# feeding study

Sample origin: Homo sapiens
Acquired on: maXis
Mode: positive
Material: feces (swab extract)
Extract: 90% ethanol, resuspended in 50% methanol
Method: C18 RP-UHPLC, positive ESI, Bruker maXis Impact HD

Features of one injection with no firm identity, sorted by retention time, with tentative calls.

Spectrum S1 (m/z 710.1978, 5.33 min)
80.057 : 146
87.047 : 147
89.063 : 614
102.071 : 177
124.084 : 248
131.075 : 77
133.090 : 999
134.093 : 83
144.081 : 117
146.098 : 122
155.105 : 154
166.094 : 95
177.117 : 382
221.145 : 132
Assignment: Small ions: 146.098 C10H12N+, 144.081 C10H10N+.

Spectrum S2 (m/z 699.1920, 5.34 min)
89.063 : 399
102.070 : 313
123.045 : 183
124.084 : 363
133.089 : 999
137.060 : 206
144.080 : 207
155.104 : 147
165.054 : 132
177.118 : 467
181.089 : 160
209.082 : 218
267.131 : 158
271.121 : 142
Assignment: Unassigned.

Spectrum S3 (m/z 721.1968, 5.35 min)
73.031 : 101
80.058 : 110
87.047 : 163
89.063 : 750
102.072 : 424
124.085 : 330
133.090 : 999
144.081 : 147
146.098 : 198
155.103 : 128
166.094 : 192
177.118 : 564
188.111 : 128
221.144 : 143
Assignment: Small ions: 144.081 C10H10N+.

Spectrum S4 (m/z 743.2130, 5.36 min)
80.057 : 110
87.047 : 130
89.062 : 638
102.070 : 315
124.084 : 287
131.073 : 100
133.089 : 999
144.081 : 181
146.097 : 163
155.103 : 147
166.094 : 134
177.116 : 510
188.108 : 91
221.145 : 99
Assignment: Small ions: 146.097 C10H12N+, 144.081 C10H10N+.

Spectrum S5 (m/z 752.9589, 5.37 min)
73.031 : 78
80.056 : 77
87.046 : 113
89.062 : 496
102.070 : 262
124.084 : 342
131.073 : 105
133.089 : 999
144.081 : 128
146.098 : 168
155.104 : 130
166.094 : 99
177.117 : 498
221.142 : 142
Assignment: Small ions: 146.098 C10H12N+, 144.081 C10H10N+.

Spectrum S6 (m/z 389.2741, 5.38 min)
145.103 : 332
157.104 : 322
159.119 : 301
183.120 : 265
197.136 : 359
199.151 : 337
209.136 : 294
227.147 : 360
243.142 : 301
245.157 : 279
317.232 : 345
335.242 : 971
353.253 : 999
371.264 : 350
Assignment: Tentative formulas, best first: C21H41O4S+ 0.10. Neutral losses: H2O to 371.264, 2 H2O to 353.253, 3 H2O to 335.242.

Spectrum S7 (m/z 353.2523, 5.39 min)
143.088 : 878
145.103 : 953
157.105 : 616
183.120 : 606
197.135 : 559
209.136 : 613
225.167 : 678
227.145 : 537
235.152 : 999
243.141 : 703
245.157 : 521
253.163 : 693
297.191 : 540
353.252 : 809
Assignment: Neutral losses: C4H8 to 297.191.

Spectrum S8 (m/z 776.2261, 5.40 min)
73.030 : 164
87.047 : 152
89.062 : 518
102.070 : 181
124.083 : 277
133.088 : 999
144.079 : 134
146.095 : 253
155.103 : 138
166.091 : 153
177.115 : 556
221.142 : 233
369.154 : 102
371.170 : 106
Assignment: Not annotated.

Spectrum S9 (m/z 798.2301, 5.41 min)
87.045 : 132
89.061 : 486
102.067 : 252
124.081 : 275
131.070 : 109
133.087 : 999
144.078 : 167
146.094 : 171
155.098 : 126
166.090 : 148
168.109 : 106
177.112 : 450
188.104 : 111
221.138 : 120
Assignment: Small ions: 133.087 C6H13O3+, 89.061 C4H9O2+, 87.045 C4H7O2+. Possible markers: 133.087 (polyethylene glycol unit), 89.061 (polyethylene glycol unit).

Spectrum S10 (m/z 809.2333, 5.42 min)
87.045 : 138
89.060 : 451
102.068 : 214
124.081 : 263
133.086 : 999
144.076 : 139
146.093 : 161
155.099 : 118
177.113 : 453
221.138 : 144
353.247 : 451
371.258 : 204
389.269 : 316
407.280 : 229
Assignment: Small ions: 144.076 C5H10N3O2+, 89.060 C4H9O2+, 87.045 C4H7O2+. Possible markers: 89.060 (polyethylene glycol unit).

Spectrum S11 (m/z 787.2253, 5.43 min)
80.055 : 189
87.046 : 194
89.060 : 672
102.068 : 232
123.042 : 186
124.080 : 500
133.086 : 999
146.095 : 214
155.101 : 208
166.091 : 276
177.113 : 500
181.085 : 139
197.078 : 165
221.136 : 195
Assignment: Small ions: 133.086 C6H13O3+, 89.060 C4H9O2+. Possible markers: 133.086 (polyethylene glycol unit), 89.060 (polyethylene glycol unit).

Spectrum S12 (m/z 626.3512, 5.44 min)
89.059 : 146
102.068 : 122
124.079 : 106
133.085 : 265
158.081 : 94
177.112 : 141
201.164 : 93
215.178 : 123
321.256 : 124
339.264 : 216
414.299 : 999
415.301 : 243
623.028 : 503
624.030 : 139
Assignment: Tentative composition C32H52NO11+. This scan alone may not settle the call.

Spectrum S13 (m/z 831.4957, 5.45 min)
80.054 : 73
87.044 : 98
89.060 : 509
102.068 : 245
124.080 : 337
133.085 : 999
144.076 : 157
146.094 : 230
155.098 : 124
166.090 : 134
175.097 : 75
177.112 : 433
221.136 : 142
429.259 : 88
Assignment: Small ions: 89.060 C4H9O2+, 87.044 C4H7O2+. Possible markers: 89.060 (polyethylene glycol unit).

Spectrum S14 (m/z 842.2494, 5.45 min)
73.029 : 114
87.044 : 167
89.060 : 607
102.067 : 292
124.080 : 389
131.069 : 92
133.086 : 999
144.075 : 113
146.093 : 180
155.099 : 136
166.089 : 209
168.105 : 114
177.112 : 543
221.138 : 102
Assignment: Small ions: 89.060 C4H9O2+, 87.044 C4H7O2+, 73.029 C3H5O2+. Possible markers: 89.060 (polyethylene glycol unit).

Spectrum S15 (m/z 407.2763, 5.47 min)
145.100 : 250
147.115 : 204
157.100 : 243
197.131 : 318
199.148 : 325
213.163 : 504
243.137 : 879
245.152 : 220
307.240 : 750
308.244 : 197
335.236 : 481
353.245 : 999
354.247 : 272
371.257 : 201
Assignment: Neutral losses: 2 H2O to 371.257, 3 H2O to 353.245.

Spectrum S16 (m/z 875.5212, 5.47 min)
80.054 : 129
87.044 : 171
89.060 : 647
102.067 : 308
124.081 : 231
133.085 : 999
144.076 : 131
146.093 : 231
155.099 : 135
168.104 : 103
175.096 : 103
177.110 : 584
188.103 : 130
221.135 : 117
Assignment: Small ions: 144.076 C5H10N3O2+, 89.060 C4H9O2+, 87.044 C4H7O2+. Possible markers: 89.060 (polyethylene glycol unit).

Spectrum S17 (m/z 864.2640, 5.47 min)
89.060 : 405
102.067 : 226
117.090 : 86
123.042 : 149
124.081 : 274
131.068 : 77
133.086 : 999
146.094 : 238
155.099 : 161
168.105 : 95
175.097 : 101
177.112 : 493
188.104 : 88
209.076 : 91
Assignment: Small ions: 89.060 C4H9O2+. Possible markers: 89.060 (polyethylene glycol unit).

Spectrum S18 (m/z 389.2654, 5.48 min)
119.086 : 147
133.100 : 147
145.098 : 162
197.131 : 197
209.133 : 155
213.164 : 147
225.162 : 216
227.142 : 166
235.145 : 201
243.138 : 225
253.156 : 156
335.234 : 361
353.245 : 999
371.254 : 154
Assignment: Tentative formulas, best first: C19H37N2O6+ 0.82. If right, neutral C19H36N2O6, [M+H]+. Neutral losses: H2O to 371.254, 2 H2O to 353.245, 3 H2O to 335.234. Small ions: 119.086 C9H11+.

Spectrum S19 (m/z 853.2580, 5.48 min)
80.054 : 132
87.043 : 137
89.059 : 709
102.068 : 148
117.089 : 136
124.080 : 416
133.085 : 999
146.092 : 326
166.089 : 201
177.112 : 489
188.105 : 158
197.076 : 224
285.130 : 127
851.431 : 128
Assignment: Small ions: 146.092 C5H12N3O2+, 89.059 C4H9O2+. Possible markers: 89.059 (polyethylene glycol unit).

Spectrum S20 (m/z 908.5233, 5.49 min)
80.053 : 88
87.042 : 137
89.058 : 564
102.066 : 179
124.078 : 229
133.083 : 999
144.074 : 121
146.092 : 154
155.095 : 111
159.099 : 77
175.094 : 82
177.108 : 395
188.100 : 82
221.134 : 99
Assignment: Small ions: 102.066 C3H8N3O+.

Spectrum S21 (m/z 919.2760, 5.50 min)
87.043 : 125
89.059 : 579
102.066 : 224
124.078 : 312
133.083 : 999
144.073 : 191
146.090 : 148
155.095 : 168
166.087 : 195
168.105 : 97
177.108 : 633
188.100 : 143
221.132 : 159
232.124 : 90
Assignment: Small ions: 102.066 C3H8N3O+.

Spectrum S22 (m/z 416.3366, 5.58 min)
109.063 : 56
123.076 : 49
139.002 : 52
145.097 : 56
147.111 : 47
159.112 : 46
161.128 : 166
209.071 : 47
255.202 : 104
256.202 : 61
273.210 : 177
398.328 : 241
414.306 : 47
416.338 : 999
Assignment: Neutral losses: H2O to 398.328. Small ions: 145.097 C6H13N2O2+.

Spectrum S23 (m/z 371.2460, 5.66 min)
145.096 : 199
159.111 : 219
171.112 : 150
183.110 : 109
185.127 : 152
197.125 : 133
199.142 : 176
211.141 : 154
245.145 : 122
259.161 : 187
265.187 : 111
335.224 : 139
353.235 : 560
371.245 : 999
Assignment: Neutral losses: H2O to 353.235, 2 H2O to 335.224.

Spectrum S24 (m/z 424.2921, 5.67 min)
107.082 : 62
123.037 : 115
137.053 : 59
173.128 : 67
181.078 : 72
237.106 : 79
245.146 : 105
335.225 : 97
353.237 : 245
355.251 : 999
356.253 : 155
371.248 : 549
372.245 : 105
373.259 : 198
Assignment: Small ions: 107.082 C3H11N2O2+.

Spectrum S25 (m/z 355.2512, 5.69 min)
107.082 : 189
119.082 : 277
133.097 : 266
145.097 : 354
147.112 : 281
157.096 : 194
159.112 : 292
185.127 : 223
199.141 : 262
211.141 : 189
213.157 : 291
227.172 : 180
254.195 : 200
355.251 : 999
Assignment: Small ions: 145.097 C6H13N2O2+, 133.097 C5H13N2O2+, 119.082 C4H11N2O2+.

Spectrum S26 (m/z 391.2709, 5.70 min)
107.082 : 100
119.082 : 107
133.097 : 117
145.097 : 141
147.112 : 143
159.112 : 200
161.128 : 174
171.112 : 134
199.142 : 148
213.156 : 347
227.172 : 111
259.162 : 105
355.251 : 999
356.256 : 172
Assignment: Neutral losses: 2 H2O to 355.251. Small ions: 133.097 C5H13N2O2+, 119.082 C4H11N2O2+, 107.082 C3H11N2O2+.

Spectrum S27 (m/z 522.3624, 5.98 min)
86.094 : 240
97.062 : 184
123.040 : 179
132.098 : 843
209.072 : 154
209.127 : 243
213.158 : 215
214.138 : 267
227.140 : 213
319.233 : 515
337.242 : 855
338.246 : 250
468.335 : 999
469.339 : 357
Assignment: Unassigned.

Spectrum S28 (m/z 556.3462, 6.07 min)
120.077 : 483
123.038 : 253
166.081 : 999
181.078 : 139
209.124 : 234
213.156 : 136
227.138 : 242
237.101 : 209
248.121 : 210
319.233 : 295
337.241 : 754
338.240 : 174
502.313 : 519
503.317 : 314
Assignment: Neutral losses: 3 H2O to 502.313.

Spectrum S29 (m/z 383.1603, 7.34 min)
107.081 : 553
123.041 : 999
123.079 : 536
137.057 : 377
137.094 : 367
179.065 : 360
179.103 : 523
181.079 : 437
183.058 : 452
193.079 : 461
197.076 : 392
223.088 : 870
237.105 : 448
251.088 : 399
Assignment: Small ions: 107.081 C3H11N2O2+.
